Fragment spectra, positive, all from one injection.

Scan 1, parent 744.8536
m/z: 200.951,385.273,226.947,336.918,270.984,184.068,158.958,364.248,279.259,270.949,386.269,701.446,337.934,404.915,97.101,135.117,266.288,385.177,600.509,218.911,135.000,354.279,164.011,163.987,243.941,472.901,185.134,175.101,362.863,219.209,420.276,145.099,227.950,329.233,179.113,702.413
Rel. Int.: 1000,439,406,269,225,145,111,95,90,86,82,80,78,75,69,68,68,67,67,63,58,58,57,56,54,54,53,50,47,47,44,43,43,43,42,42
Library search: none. No confident formula. Small ions: 135.117 C10H15+, 97.101 C7H13+. Observed at 12.1 min.

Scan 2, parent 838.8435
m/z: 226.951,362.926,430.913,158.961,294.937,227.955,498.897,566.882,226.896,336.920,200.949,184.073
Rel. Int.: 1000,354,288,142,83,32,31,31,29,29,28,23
Likely salt cluster ion: C12H8O20F6Na11+. Observed at 12.2 min.

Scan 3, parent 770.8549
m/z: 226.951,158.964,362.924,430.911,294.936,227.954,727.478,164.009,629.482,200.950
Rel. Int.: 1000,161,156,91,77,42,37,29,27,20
Likely salt cluster ion: C11H7O18F6Na10+. This scan alone may not settle the call. Observed at 12.3 min.

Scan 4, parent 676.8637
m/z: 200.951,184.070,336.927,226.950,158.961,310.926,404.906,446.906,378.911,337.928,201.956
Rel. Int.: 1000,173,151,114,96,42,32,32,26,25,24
Likely inorganic or metal-containing ion. Observed at 12.3 min.

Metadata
Source given for the study: animalia
Mass spectrometer: maXis
Preparation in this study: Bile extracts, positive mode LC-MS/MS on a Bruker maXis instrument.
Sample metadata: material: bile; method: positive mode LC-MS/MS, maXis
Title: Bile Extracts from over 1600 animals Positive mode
Keywords: Bile Acids, Animals, Bile Salts
MassIVE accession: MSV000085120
